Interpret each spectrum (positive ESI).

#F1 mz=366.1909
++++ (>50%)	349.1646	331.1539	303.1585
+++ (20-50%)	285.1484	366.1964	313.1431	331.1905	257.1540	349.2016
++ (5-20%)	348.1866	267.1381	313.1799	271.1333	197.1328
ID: Not annotated. Eluted at 6.7 min.

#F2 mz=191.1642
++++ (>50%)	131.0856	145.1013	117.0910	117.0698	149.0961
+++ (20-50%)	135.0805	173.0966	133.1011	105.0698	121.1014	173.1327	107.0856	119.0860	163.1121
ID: Low-mass fragments fit 117.0910 C6H13O2+. Eluted at 6.8 min.

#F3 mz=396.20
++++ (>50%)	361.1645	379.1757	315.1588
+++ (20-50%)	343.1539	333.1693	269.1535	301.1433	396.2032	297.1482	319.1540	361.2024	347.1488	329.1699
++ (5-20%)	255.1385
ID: Not annotated. Eluted at 6.8 min.

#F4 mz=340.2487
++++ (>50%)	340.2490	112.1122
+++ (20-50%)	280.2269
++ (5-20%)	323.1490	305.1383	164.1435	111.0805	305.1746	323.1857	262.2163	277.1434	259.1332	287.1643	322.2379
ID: Low-mass fragments fit 164.1435 C11H18N+, 112.1122 C7H14N+, 111.0805 C7H11O+. Eluted at 6.9 min.

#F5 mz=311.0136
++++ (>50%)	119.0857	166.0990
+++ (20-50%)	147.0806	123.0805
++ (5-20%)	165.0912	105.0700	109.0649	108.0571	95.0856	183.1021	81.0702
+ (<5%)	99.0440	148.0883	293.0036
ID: Low-mass fragments fit 109.0649 C7H9O+, 105.0700 C8H9+, 95.0856 C7H11+, 81.0702 C6H9+. Eluted at 6.9 min.

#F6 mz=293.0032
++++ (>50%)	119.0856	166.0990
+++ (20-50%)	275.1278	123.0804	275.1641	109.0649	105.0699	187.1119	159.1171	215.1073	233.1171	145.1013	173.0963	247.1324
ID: Not annotated. Eluted at 6.9 min.

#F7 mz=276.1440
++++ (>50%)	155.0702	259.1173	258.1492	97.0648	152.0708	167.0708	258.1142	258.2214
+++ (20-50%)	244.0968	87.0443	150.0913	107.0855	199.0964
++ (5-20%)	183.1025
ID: Low-mass fragments fit 155.0702 C8H11O3+, 107.0855 C8H11+, 97.0648 C6H9O+, 87.0443 C4H7O2+. Eluted at 6.9 min.

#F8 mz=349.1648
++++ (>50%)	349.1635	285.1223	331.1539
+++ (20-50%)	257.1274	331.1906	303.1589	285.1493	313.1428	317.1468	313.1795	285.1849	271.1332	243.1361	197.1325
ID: Not annotated. Eluted at 7.0 min.

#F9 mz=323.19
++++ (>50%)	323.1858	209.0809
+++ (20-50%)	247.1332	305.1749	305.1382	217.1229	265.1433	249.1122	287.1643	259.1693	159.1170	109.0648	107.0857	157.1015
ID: Probably not a sample metabolite as such: calcium adduct ion, CaC17H31O3+. (p = 0.52). Eluted at 7.0 min.

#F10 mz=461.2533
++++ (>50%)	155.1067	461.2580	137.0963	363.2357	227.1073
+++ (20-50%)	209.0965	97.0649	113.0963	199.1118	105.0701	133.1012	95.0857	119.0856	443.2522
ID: Low-mass fragments fit 155.1067 C9H15O2+, 137.0963 C9H13O+, 133.1012 C10H13+, 119.0856 C9H11+, 113.0963 C7H13O+, 105.0701 C8H9+, 97.0649 C6H9O+, 95.0857 C7H11+. Eluted at 7.1 min.

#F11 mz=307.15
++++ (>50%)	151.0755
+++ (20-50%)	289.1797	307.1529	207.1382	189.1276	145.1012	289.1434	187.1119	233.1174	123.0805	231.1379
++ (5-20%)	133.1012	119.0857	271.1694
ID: Low-mass fragments fit 151.0755 C9H11O2+, 145.1012 C11H13+, 133.1012 C10H13+, 123.0805 C8H11O+, 119.0857 C9H11+. Eluted at 7.2 min.

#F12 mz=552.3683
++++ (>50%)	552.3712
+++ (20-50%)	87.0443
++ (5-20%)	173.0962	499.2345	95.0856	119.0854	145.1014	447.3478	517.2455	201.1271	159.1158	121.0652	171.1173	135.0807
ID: Low-mass fragments fit 171.1173 C13H15+, 145.1014 C11H13+, 135.0807 C9H11O+, 121.0652 C8H9O+, 119.0854 C9H11+, 95.0856 C7H11+, 87.0443 C4H7O2+. Eluted at 7.2 min.

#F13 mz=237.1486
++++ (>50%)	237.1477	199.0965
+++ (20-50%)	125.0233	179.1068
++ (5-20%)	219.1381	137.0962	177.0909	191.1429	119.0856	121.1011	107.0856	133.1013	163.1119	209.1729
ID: Low-mass fragments fit 163.1119 C11H15O+, 137.0962 C9H13O+, 133.1013 C10H13+, 125.0233 C6H5O3+, 121.1011 C9H13+, 119.0856 C9H11+, 107.0856 C8H11+. Eluted at 7.2 min.

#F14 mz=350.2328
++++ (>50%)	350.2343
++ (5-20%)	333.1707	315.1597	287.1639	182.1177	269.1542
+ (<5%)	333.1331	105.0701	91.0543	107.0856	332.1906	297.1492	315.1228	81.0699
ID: Low-mass fragments fit 107.0856 C8H11+, 105.0701 C8H9+, 91.0543 C7H7+, 81.0699 C6H9+. Commonly read as 91.0543 (benzyl or tropylium), though other structures fit. Eluted at 7.3 min.

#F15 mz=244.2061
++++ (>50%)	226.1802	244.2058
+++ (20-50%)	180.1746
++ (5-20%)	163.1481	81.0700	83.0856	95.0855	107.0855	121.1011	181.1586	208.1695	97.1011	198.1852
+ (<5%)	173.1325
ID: Low-mass fragments fit 163.1481 C12H19+, 121.1011 C9H13+, 107.0855 C8H11+, 97.1011 C7H13+, 95.0855 C7H11+, 83.0856 C6H11+, 81.0700 C6H9+. Eluted at 7.3 min.

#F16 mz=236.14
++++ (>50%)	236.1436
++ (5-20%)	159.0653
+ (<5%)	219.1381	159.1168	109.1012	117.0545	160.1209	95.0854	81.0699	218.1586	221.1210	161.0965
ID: Low-mass fragments fit 159.1168 C12H15+, 109.1012 C8H13+. Eluted at 7.3 min.

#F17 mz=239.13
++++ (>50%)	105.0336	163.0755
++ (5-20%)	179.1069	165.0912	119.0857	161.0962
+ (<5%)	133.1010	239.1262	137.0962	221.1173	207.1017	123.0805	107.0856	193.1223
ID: Low-mass fragments fit 119.0857 C9H11+. Eluted at 7.4 min.

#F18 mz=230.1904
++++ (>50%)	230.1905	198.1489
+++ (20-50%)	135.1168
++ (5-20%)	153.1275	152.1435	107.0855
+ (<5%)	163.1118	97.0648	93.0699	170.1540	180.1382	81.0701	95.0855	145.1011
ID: Low-mass fragments fit 152.1435 C10H18N+, 135.1168 C10H15+, 107.0855 C8H11+, 93.0699 C7H9+. Eluted at 7.4 min.

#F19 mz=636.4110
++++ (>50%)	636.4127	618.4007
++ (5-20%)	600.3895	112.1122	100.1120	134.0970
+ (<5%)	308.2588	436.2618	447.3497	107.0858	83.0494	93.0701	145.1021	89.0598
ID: Low-mass fragments fit 134.0970 C9H12N+, 112.1122 C7H14N+, 100.1120 C6H14N+. Eluted at 7.4 min.

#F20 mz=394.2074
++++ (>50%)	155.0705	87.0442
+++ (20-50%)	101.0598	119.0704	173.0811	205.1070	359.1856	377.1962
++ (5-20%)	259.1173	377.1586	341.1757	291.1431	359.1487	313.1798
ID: Low-mass fragments fit 173.0811 C8H13O4+, 155.0705 C8H11O3+, 119.0704 C5H11O3+, 101.0598 C5H9O2+, 87.0442 C4H7O2+. Eluted at 7.5 min.

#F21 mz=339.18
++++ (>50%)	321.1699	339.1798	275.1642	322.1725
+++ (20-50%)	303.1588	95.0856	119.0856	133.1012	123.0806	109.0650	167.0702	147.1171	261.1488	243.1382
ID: Low-mass fragments fit 147.1171 C11H15+, 133.1012 C10H13+, 123.0806 C8H11O+, 119.0856 C9H11+, 109.0650 C7H9O+, 95.0856 C7H11+. Eluted at 7.5 min.

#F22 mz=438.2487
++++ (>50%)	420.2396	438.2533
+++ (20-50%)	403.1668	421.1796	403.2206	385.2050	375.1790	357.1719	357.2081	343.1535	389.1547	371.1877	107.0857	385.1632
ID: Low-mass fragments fit 107.0857 C8H11+. Eluted at 7.7 min.

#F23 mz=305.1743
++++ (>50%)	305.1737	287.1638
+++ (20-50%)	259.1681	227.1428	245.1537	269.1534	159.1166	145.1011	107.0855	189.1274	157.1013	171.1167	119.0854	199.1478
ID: Low-mass fragments fit 171.1167 C13H15+, 159.1166 C12H15+, 157.1013 C12H13+, 145.1011 C11H13+, 119.0854 C9H11+, 107.0855 C8H11+. Eluted at 7.7 min.

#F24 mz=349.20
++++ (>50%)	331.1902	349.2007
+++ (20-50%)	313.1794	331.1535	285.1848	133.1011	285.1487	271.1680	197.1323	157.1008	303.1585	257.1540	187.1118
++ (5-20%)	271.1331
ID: Low-mass fragments fit 157.1008 C12H13+, 133.1011 C10H13+. Eluted at 7.7 min.

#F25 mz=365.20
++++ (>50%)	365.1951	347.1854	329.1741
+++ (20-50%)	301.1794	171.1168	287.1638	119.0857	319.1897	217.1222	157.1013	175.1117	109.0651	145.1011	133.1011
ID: Probably not a sample metabolite as such: calcium adduct ion, CaC16H36NO3Cl+. This scan alone may not settle the call. (p = 0.68). Eluted at 7.7 min.

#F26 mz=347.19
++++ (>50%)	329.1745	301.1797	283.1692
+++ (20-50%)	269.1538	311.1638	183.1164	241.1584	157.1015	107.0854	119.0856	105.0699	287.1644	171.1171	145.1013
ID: Probably not a sample metabolite as such: calcium adduct ion, CaC16H34NO2Cl+. (p = 0.64). Eluted at 7.8 min.

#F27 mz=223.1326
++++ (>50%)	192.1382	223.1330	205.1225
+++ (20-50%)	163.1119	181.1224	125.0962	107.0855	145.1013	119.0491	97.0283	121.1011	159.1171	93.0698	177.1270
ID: Low-mass fragments fit 163.1119 C11H15O+, 159.1171 C12H15+, 145.1013 C11H13+, 125.0962 C8H13O+, 121.1011 C9H13+, 107.0855 C8H11+, 97.0283 C5H5O2+, 93.0698 C7H9+. Eluted at 7.8 min.

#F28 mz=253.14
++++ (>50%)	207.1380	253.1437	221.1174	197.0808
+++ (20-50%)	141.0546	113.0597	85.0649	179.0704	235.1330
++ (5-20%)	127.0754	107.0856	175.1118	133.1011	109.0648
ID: Low-mass fragments fit 127.0754 C7H11O2+, 113.0597 C6H9O2+, 85.0649 C5H9O+. Eluted at 7.9 min.

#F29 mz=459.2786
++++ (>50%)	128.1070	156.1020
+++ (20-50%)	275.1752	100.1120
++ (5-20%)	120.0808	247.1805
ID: Low-mass fragments fit 156.1020 C8H14NO2+, 128.1070 C7H14NO+, 120.0808 C8H10N+, 100.1120 C6H14N+. Eluted at 7.9 min.

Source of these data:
Source given for the study: environmental samples
MS platform: Q Exactive
Run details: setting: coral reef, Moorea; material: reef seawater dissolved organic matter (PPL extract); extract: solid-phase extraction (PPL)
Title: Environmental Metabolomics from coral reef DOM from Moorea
